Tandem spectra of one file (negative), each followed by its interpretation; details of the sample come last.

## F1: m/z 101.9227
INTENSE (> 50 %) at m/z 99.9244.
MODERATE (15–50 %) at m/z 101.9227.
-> Reads as inorganic or metal-containing ion. The spectrum may be mixed. Retention 5.7 min. Collision energy 21.5.

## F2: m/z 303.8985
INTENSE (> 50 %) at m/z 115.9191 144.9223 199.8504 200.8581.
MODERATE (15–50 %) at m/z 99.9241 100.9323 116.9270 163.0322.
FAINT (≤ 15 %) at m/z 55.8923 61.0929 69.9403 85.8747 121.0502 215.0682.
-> Reads as inorganic or metal-containing ion. Retention 5.7 min. Collision energy 21.5.

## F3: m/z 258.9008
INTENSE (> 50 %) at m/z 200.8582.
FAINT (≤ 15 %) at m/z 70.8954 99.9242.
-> Reads as inorganic or metal-containing ion. A better scan would help confirm this. Retention 5.7 min. Collision energy 21.5.

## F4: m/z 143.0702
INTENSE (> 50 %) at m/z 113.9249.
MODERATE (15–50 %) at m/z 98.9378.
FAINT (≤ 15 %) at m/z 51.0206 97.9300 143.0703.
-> Reads as inorganic or metal-containing ion. The spectrum may be mixed. Retention 5.8 min. Collision energy 21.5.

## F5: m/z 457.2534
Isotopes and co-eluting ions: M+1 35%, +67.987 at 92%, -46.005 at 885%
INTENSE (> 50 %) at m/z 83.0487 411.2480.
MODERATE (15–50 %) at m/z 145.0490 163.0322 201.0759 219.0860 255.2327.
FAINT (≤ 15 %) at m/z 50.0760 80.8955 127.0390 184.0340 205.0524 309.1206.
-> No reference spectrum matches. No formula scored well. Losses from the precursor: CH2O2 to 411.2480. Retention 5.7 min. Collision energy 21.5.

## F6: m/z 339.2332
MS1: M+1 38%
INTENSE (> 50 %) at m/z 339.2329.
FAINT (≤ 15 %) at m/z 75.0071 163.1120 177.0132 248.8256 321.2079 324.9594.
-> Likely 2,2`-Methylenebis(6-tert-butyl-p-cresol), Cc1cc(Cc2cc(C)cc(C(C)(C)C)c2O)c(O)c(C(C)(C)C)c1 or a close isomer (C23H32O2, [M-H]-). Retention 5.8 min. Collision energy 21.5.

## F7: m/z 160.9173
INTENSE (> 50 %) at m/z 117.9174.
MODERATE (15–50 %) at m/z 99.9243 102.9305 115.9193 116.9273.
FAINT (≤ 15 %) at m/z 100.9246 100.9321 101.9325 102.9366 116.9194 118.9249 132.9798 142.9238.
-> Reads as inorganic or metal-containing ion. The spectrum may be mixed. Retention 5.7 min. Collision energy 21.5.

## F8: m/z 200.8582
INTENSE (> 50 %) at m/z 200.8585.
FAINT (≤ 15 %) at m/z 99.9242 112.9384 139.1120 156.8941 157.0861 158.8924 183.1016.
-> Reads as inorganic or metal-containing ion. Retention 5.8 min. Collision energy 21.5.

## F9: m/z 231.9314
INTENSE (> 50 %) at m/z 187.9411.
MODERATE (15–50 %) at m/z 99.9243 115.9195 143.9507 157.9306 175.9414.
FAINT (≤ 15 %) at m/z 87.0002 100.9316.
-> Reads as inorganic or metal-containing ion. The spectrum may be mixed. Retention 5.7 min. Collision energy 21.5.

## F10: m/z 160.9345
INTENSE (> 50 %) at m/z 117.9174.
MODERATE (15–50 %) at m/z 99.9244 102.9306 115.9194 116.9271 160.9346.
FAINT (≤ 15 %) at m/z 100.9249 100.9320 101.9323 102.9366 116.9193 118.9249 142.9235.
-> Reads as inorganic or metal-containing ion. The spectrum may be mixed. Retention 5.8 min. Collision energy 21.5.

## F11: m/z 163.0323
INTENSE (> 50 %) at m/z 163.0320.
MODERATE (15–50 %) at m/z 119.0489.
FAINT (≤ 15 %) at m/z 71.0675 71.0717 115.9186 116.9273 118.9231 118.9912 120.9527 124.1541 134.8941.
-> Reads as inorganic or metal-containing ion. The spectrum may be mixed. Retention 5.7 min. Collision energy 21.5.

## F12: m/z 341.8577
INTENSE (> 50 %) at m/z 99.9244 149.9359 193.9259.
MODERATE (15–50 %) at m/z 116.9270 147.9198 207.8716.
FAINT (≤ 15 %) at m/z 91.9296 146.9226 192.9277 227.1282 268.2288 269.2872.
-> Reads as inorganic or metal-containing ion. The spectrum may be mixed. Retention 5.7 min. Collision energy 21.5.

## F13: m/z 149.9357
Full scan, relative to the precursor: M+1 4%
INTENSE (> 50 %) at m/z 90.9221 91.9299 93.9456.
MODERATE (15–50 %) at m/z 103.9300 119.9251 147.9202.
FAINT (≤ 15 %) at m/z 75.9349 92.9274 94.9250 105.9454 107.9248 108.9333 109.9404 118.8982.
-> Reads as inorganic or metal-containing ion. Retention 5.8 min. Collision energy 21.5.

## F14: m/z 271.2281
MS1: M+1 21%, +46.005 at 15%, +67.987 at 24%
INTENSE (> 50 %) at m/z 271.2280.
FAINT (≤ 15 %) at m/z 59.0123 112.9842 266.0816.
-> Ion formula probably C16H31O3-. Retention 5.7 min. Collision energy 21.5.

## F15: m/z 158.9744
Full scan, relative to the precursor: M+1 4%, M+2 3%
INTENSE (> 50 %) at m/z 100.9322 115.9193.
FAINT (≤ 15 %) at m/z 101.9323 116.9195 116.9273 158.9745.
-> Reads as inorganic or metal-containing ion. Retention 5.8 min. Collision energy 21.5.

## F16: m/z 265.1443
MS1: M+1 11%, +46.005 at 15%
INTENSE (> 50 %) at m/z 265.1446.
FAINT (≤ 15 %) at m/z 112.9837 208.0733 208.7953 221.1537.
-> C15H21O4-; most likely C15H22O4 as [M-H]-. No structure assigned. Retention 5.7 min. Collision energy 21.5.

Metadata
Organism: Solanum lycopersicum
Mass spectrometer: Thermo Q Exactive Plus Orbitrap
Study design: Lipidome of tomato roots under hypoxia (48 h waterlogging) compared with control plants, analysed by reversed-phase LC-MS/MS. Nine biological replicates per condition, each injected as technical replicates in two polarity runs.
Material: roots
Method: C30 reversed phase, negative mode
Treatment: control (no waterlogging)
Extract: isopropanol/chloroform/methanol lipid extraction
Strain: Moneymaker
Project: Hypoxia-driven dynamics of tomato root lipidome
